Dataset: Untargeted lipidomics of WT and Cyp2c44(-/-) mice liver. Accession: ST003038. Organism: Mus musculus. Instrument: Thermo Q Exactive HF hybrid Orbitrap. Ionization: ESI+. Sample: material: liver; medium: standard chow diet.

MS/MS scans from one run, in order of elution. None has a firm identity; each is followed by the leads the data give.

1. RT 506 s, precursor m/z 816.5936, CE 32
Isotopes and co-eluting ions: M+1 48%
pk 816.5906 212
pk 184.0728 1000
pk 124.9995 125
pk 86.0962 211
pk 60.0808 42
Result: Best ion formula, uncertain: C46H84NNaO7P+. Likely class: Glycerophospholipids. Confidence 0.57.

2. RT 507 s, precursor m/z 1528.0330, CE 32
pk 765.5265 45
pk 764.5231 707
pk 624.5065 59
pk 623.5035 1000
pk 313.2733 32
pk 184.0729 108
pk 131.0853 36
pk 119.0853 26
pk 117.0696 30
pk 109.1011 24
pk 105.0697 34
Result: The ion is C86H149N2O16P2+. Another ion of the same compound would help confirm this. Some main peaks are unassigned, so the spectrum may be mixed.

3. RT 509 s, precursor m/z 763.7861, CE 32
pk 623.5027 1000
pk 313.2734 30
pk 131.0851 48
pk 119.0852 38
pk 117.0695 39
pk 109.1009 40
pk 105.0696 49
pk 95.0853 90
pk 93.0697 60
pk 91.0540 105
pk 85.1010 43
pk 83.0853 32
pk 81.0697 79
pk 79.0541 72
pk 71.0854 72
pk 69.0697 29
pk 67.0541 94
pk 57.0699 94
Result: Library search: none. Formula: undetermined. Fragments with one fitting formula: 91.0540 C7H7+, 67.0541 C5H7+, 57.0699 C4H9+.
